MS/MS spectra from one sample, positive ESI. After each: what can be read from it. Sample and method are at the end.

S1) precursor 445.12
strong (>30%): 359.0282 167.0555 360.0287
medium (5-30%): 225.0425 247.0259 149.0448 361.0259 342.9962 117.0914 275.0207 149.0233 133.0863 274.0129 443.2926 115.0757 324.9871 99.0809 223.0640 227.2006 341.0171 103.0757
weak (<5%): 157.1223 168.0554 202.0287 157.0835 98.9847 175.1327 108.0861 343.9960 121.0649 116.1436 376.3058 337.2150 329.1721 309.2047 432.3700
Reads as siloxane background ion. Confidence 0.95. RT 25.1 min.

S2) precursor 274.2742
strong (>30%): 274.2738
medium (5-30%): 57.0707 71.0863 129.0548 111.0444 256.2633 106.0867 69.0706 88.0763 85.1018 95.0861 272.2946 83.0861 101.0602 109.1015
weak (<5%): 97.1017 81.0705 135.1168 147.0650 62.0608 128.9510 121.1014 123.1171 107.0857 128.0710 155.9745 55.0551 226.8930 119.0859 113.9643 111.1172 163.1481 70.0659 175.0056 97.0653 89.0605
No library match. Formula: undetermined. By mass alone: 106.0867 C4H12NO2+, 89.0605 C4H9O2+, 88.0763 C4H10NO+, 85.1018 C6H13+, 71.0863 C5H11+, 70.0659 C4H8N+, 69.0706 C5H9+, 62.0608 C2H8NO+, 57.0707 C4H9+, 55.0551 C4H7+. RT 25.1 min.

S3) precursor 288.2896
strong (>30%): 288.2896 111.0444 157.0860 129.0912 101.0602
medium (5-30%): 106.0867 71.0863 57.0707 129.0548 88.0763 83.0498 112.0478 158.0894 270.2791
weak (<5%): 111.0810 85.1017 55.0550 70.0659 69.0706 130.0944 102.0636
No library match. Formula: undetermined. By mass alone: 106.0867 C4H12NO2+, 88.0763 C4H10NO+, 83.0498 C5H7O+, 71.0863 C5H11+. RT 25.1 min.

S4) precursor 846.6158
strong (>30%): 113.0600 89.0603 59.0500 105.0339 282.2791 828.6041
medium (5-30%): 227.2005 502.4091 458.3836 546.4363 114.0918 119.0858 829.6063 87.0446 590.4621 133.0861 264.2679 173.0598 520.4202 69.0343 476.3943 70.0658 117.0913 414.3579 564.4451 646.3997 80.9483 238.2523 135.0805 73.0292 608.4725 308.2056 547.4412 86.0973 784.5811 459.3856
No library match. Formula: undetermined. By mass alone: 119.0858 C9H11+, 117.0913 C6H13O2+, 114.0918 C6H12NO+, 113.0600 C6H9O2+, 89.0603 C4H9O2+, 87.0446 C4H7O2+, 86.0973 C5H12N+, 73.0292 C3H5O2+, 70.0658 C4H8N+, 69.0343 C4H5O+, 59.0500 C3H7O+. Possible markers: 89.0603 (polyethylene glycol unit). RT 25.1 min.

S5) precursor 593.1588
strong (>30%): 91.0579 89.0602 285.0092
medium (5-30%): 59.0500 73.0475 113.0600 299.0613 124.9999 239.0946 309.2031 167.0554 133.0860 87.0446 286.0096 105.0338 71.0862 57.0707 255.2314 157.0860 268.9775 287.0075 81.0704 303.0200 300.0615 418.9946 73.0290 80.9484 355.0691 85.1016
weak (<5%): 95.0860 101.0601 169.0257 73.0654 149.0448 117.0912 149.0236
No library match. Formula: undetermined. By mass alone: 113.0600 C6H9O2+, 89.0602 C4H9O2+, 87.0446 C4H7O2+, 85.1016 C6H13+, 81.0704 C6H9+, 73.0290 C3H5O2+, 71.0862 C5H11+, 59.0500 C3H7O+, 57.0707 C4H9+. Possible markers: 89.0602 (polyethylene glycol unit). RT 25.1 min.

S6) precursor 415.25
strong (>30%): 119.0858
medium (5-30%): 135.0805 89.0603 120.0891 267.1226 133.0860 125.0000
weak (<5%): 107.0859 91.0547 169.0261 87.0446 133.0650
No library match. Formula: undetermined. By mass alone: 119.0858 C9H11+, 89.0603 C4H9O2+. RT 25.1 min.

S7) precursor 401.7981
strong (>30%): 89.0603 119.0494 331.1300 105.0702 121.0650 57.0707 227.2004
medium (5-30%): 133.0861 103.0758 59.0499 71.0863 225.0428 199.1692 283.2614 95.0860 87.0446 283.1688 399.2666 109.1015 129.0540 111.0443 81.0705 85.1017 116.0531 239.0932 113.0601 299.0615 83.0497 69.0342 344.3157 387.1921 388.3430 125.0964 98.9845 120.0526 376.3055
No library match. Formula: undetermined. By mass alone: 125.0964 C8H13O+, 121.0650 C8H9O+, 113.0601 C6H9O2+, 111.0443 C6H7O2+, 109.1015 C8H13+, 105.0702 C8H9+, 103.0758 C5H11O2+, 95.0860 C7H11+, 89.0603 C4H9O2+, 87.0446 C4H7O2+, 85.1017 C6H13+, 83.0497 C5H7O+, 81.0705 C6H9+, 71.0863 C5H11+, 69.0342 C4H5O+, 59.0499 C3H7O+, 57.0707 C4H9+. Possible markers: 89.0603 (polyethylene glycol unit). RT 25.1 min.

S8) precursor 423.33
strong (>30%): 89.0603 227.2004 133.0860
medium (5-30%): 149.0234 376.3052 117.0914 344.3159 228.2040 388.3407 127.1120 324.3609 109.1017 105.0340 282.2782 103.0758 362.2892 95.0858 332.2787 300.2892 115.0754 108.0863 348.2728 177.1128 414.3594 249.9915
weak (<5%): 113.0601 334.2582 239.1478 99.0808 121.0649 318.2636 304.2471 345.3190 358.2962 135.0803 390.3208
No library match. Formula: undetermined. By mass alone: 127.1120 C8H15O+, 117.0914 C6H13O2+, 115.0754 C6H11O2+, 109.1017 C8H13+, 103.0758 C5H11O2+, 95.0858 C7H11+, 89.0603 C4H9O2+. Possible markers: 89.0603 (polyethylene glycol unit). RT 25.1 min.

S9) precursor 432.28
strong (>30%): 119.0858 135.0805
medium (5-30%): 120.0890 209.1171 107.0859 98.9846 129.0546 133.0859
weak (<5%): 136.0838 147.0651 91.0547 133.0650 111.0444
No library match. Formula: undetermined. By mass alone: 119.0858 C9H11+, 107.0859 C8H11+. RT 25.1 min.

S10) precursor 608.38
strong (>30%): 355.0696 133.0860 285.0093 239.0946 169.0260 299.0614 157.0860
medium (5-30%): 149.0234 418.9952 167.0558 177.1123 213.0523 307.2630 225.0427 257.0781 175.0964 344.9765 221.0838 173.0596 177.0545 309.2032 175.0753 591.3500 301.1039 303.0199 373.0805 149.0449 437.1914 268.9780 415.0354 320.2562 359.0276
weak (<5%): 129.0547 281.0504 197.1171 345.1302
Reads as siloxane background ion. Confidence 0.95. RT 25.2 min.

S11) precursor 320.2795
strong (>30%): 71.0863 57.0707 95.0860 145.0648 155.0603 85.1018 285.2422 109.1015 81.0705 69.0706
medium (5-30%): 123.1171 97.1017 83.0861 211.2054 111.1172 67.0550 149.0232 59.0499 103.0546 259.2419 137.1326 229.2161 89.0603 191.0160 226.8937 318.3285 171.1379 286.2455 179.0000 146.0682 224.8978 236.8784 253.8802 156.0638 125.0597 57.0343
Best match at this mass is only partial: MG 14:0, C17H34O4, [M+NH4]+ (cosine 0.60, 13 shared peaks). Formula: undetermined. By mass alone: 111.1172 C8H15+, 109.1015 C8H13+, 103.0546 C8H7+, 97.1017 C7H13+, 95.0860 C7H11+, 89.0603 C4H9O2+, 85.1018 C6H13+, 83.0861 C6H11+, 81.0705 C6H9+, 71.0863 C5H11+, 69.0706 C5H9+, 67.0550 C5H7+, 59.0499 C3H7O+, 57.0707 C4H9+, 57.0343 C3H5O+. RT 25.2 min.

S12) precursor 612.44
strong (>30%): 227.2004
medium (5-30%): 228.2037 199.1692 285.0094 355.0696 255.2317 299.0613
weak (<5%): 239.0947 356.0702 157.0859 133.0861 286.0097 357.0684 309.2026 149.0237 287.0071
Tentative composition C31H63O11+. The selected precursor is its M+1 isotope peak. RT 25.2 min.

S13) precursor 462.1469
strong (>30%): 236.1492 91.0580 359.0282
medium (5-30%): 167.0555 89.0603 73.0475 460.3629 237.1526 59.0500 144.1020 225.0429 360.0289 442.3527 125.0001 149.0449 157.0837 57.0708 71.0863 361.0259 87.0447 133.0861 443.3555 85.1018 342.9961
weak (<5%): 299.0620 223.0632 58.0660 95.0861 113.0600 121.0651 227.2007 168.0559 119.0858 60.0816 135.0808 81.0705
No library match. Formula: undetermined. By mass alone: 89.0603 C4H9O2+, 87.0447 C4H7O2+, 85.1018 C6H13+, 71.0863 C5H11+, 59.0500 C3H7O+. Possible markers: 89.0603 (polyethylene glycol unit). RT 25.2 min.

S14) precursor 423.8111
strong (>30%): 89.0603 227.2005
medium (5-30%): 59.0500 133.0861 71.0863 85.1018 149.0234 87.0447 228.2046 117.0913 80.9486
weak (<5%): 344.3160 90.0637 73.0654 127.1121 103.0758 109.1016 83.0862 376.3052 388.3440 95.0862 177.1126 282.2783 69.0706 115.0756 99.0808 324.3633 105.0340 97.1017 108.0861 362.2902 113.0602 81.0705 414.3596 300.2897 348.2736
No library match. Formula: undetermined. By mass alone: 117.0913 C6H13O2+, 89.0603 C4H9O2+, 87.0447 C4H7O2+, 85.1018 C6H13+, 71.0863 C5H11+, 59.0500 C3H7O+. Possible markers: 89.0603 (polyethylene glycol unit). RT 25.2 min.

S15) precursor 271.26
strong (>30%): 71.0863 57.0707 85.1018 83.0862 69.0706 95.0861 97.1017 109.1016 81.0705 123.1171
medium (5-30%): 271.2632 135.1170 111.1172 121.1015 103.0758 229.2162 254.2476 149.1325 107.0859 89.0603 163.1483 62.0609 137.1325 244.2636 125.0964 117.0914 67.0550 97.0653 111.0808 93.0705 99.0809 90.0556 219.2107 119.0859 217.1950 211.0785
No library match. Formula: undetermined. By mass alone: 71.0863 C5H11+, 69.0706 C5H9+, 67.0550 C5H7+, 62.0609 C2H8NO+. RT 25.2 min.

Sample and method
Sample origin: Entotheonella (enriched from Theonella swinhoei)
Instrument: Q Exactive
Title: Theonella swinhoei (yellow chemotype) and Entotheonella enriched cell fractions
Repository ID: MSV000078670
